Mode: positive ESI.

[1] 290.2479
big peaks: [138.1278 [C9H16N+ (C10H16O lost)] / 290.2480 [C19H32NO+ precursor]]
mid-size peaks: [223.0968 / 241.1072]
small peaks: [135.0806 [C9H11O+ (C10H21N lost)] / 163.0756 / 195.1016 / 209.0811 / 213.1120 / 255.1229]
Assignment: Tentative composition C19H32NO+. This ion alone may not settle the call. Estimated probability 0.50. Retention 6.7 min.

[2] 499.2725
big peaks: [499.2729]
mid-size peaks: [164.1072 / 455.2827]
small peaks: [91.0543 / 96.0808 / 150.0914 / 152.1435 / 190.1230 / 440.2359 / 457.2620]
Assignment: Mass differences fit C2H2O to 457.2620, CO2 to 455.2827. By mass alone: 164.1072 C10H14NO+, 152.1435 C10H18N+, 150.0914 C9H12NO+, 96.0808 C6H10N+, 91.0543 C7H7+. Often a marker: 91.0543 (benzyl or tropylium); isomers are possible. Formula candidates: C29H40ClN2O3+ 0.09. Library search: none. Retention 6.9 min.

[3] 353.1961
big peaks: [109.0649 [C7H9O+] / 111.0804 [C7H11O+] / 139.0754 [C8H11O2+] / 157.0861 [C8H13O3+ (C11H16O3 lost)] / 229.1225 / 317.1746 [C19H25O4+ (2 H2O lost)] / 318.1775 / 335.1488 / 335.1857 [C19H27O5+ (H2O lost)] / 336.1872]
Assignment: Likely formula C19H28O6 ([M+H]+, ion C19H29O6+). Estimated probability 0.83. Retention 6.9 min.

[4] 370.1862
big peaks: [289.1799 / 307.1540 [C17H23O5+ (CH5NO2 lost)] / 317.1747 / 321.1331 [C17H21O6+ (CH7NO lost)] / 335.1486 [C18H23O6+ (H2O + NH3 lost)] / 335.1855 / 353.1594 [C18H25O7+ (NH3 lost)] / 353.1965]
mid-size peaks: [275.1278 [C16H19O4+ (C2H9NO3 lost)] / 293.1384 [C16H21O5+ (C2H7NO2 lost)]]
Assignment: Likely formula C18H24O7 ([M+NH4]+, ion C18H28NO7+). Estimated probability 0.96. Retention 7.3 min.

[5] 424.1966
big peaks: [311.1644 [C20H23O3+ (CH7NO5 lost)] / 329.1381 [C19H21O5+ (C2H9NO3 lost)] / 329.1753 [C20H25O4+ (CH5NO4 lost)] / 343.1912 / 371.1853 / 375.1429 / 389.1574 / 389.1967 / 407.1609 / 407.2166]
Assignment: Likely formula C21H26O8 ([M+NH4]+, ion C21H30NO8+). This scan alone may not settle the call. Estimated probability 0.90. Retention 7.5 min.

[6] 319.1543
big peaks: [171.1170 [C13H15+ (C5H8O5 lost)] / 173.0965 [C12H13O+ (C6H10O4 lost)] / 259.0969 [C15H15O4+ (C3H8O lost)] / 259.1332 [C16H19O3+ (C2H4O2 lost)] / 273.1123 [C16H17O4+ (C2H6O lost)] / 301.1436 [C18H21O4+ (H2O lost)] / 301.1801 / 319.1538 [C18H23O5+ precursor]]
mid-size peaks: [107.0855 [C8H11+] / 213.1277 [C15H17O+ (C3H6O4 lost)]]
Assignment: Composition C18H23O5+; not identified further. Estimated probability 1.00. Retention 7.8 min.

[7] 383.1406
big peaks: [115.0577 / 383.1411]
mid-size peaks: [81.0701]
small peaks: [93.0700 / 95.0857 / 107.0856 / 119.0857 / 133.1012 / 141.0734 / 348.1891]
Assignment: By mass alone: 119.0857 C9H11+, 107.0856 C8H11+, 95.0857 C7H11+, 93.0700 C7H9+, 81.0701 C6H9+. Formula: undetermined. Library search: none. Retention 8.1 min.

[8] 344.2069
big peaks: [235.1331 [C14H19O3+ (C3H11NO3 lost)] / 241.2358 / 267.1593 [C15H23O4+ (C2H7NO2 lost)]]
mid-size peaks: [203.1068 / 217.1226 [C14H17O2+ (C3H13NO4 lost)] / 240.2325 / 245.1174 [C15H17O3+ (C2H13NO3 lost)] / 277.1437 [C16H21O4+ (CH9NO2 lost)] / 295.1544 [C16H23O5+ (CH7NO lost)] / 309.1711]
Assignment: Tentative composition C17H30NO6+. This ion alone may not settle the call. Estimated probability 0.70. Retention 8.3 min.

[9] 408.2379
big peaks: [315.1587 [C19H23O4+ (C3H11NO2 lost)] / 329.1750 [C20H25O4+ (C2H9NO2 lost)] / 333.1695 [C19H25O5+ (C3H9NO lost)] / 343.1536 / 347.1849 [C20H27O5+ (C2H7NO lost)] / 357.2063 / 361.1645 / 375.1792 / 375.2177 / 393.1896]
Assignment: Tentative composition C22H34NO6+. Estimated probability 0.67. Retention 8.5 min.

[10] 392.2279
big peaks: [113.0598 [C6H9O2+] / 149.0235 [C8H5O3+]]
mid-size peaks: [150.0268 / 357.1697 / 375.1805]
small peaks: [297.1488 / 329.1756 / 343.1551 / 357.2073 / 375.2191]
Assignment: Tentative composition C18H34NO8+. Estimated probability 0.57. Retention 8.5 min.

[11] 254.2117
big peaks: [95.0857 [C7H11+ (C8H17NO2 lost)] / 142.0864 / 191.1427 [C13H19O+ (C2H9NO lost)] / 208.1705 [C13H22NO+ (C2H6O lost)] / 219.1381 / 222.1209 / 237.1488 / 254.2118 [C15H28NO2+ precursor]]
mid-size peaks: [81.0703 [C6H9+ (C9H19NO2 lost)] / 180.1106]
Assignment: Composition C15H28NO2+; not identified further. Estimated probability 1.00. Retention 8.7 min.

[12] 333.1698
big peaks: [107.0857 [C8H11+] / 109.1013 [C8H13+] / 119.0857 [C9H11+] / 241.1220 [C16H17O2+ (C3H8O3 lost)] / 255.1388 [C17H19O2+ (C2H6O3 lost)] / 287.1644 [C18H23O3+ (CH2O2 lost)] / 298.1884 / 315.1589 [C19H23O4+ (H2O lost)] / 315.1958 / 333.1683 [C19H25O5+ precursor]]
Assignment: Composition C19H25O5+; not identified further. Estimated probability 1.00. Retention 9.0 min.

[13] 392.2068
big peaks: [149.0235 [C8H5O3+] / 150.0268]
mid-size peaks: [325.1435 [C20H21O4+ (CH9NO2 lost)] / 329.1746 [C20H25O4+ (CH5NO2 lost)] / 343.1544 [C20H23O5+ (CH7NO lost)] / 357.1688 / 357.2069 / 361.1648 [C20H25O6+ (CH5N lost)] / 375.1794 / 375.2180]
Assignment: Likely formula C21H26O6 ([M+NH4]+, ion C21H30NO6+). Estimated probability 0.82. Retention 9.1 min.

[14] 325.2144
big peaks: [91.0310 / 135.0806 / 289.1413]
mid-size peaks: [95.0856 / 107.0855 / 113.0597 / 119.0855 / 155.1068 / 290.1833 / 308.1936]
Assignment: By mass alone: 155.1068 C9H15O2+, 135.0806 C9H11O+, 119.0855 C9H11+, 113.0597 C6H9O2+, 107.0855 C8H11+, 95.0856 C7H11+. Formula: undetermined. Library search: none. Retention 9.1 min.

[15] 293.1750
big peaks: [119.0857 [C9H11+ (C8H14O4 lost)] / 173.1327 [C13H17+ (C4H8O4 lost)] / 191.1070 [C12H15O2+ (C5H10O2 lost)] / 209.1173 [C12H17O3+ (C5H8O lost)] / 233.1540 [C15H21O2+ (C2H4O2 lost)] / 237.1123 [C13H17O4+ (C4H8 lost)] / 275.1651 [C17H23O3+ (H2O lost)] / 275.2007 / 293.1749 [C17H25O4+ precursor]]
mid-size peaks: [145.1013]
Assignment: Composition C17H25O4+; not identified further. Estimated probability 1.00. Retention 9.2 min.

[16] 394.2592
big peaks: [107.0855 [C8H11+] / 133.1012 / 174.1490 [C9H20NO2+] / 299.1644 [C19H23O3+ (C3H13NO2 lost)] / 317.2117 [C20H29O3+ (C2H7NO2 lost)] / 327.1591 / 345.1696 / 359.1852 / 359.2230 [C22H31O4+ (H2O + NH3 lost)] / 377.1963]
Assignment: Composition C22H36NO5+; not identified further. Estimated probability 0.94. Retention 9.4 min.

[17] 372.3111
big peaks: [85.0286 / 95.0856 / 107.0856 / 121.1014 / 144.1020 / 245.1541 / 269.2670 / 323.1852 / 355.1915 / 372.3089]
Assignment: By mass alone: 144.1020 C7H14NO2+, 121.1014 C9H13+, 107.0856 C8H11+, 95.0856 C7H11+, 85.0286 C4H5O2+. Formula: undetermined. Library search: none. Retention 9.6 min.

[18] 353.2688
big peaks: [81.0701 [C6H9+] / 85.1014 [C6H13+] / 95.0856 [C7H11+] / 107.0857 [C8H11+] / 119.0855 [C9H11+] / 173.1323 [C13H17+ (C8H20O4 lost)] / 185.1331 [C14H17+ (C7H20O4 lost)] / 287.2369 [C20H31O+ (CH6O3 lost)] / 317.2463 / 318.2140]
Assignment: Likely formula C21H36O4 ([M+H]+, ion C21H37O4+). Estimated probability 0.89. Retention 9.7 min.

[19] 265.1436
big peaks: [191.1068 [C12H15O2+ (C3H6O2 lost)] / 233.1537]
mid-size peaks: [205.1588]
small peaks: [135.0805 [C9H11O+ (C6H10O3 lost)] / 145.1014 / 187.1482 [C14H19+ (CH2O4 lost)] / 191.1424 [C13H19O+ (C2H2O3 lost)] / 205.1224 [C13H17O2+ (C2H4O2 lost)] / 233.1181 [C14H17O3+ (CH4O lost)] / 265.1440 [C15H21O4+ precursor]]
Assignment: Likely formula C15H20O4 ([M+H]+, ion C15H21O4+). Estimated probability 0.88. Retention 9.9 min.

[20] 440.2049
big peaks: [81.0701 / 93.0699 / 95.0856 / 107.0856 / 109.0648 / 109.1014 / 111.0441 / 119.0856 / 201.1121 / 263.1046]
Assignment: By mass alone: 119.0856 C9H11+, 111.0441 C6H7O2+, 109.1014 C8H13+, 109.0648 C7H9O+, 107.0856 C8H11+, 95.0856 C7H11+, 93.0699 C7H9+, 81.0701 C6H9+. Formula candidates: C18H35NO9P+ 0.20; C23H31NNaO6+ 0.09. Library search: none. Retention 9.9 min.

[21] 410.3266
big peaks: [81.0702 [C6H9+] / 85.1014 [C6H13+] / 95.0858 [C7H11+] / 107.0858 [C8H11+] / 109.1013 [C8H13+] / 119.0857 [C9H11+] / 121.1013 [C9H13+] / 133.1012 / 173.1326 [C13H17+] / 329.2466]
Assignment: Tentative composition C24H44NO4+. Estimated probability 0.78. Retention 10.2 min.

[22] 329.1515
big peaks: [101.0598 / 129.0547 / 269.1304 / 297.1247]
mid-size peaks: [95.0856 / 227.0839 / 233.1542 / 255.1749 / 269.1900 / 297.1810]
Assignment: Mass differences fit CH4O to 297.1247, C2H4O2 to 269.1304. By mass alone: 129.0547 C6H9O3+, 101.0598 C5H9O2+, 95.0856 C7H11+. Formula candidates: C16H26O5P+ 0.37. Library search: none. Retention 10.4 min.

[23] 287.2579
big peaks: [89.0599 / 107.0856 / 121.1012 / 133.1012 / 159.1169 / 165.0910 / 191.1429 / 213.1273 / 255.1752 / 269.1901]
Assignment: Composition C17H35O3+; not identified further. This scan alone may not settle the call. Retention 10.5 min.

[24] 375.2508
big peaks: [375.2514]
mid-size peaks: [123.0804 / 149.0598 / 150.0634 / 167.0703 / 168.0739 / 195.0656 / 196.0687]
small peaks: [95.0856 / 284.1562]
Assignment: Likely formula C21H36O4 ([M+Na]+, ion C21H36NaO4+). Retention 10.6 min.

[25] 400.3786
big peaks: [311.2947 [C20H39O2+ (C4H11NO lost)] / 355.2036 / 400.3787 [C24H50NO3+ precursor]]
mid-size peaks: [175.0157 / 229.0626]
small peaks: [85.1014 / 95.0855]
Assignment: Tentative composition C24H50NO3+. Estimated probability 0.82. Retention 10.6 min.

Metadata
Source given for the study: Ocean Environmental Samples
Acquired on: Q Exactive
Method: Q Exactive
Study: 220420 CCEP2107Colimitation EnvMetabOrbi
Keywords: Ocean
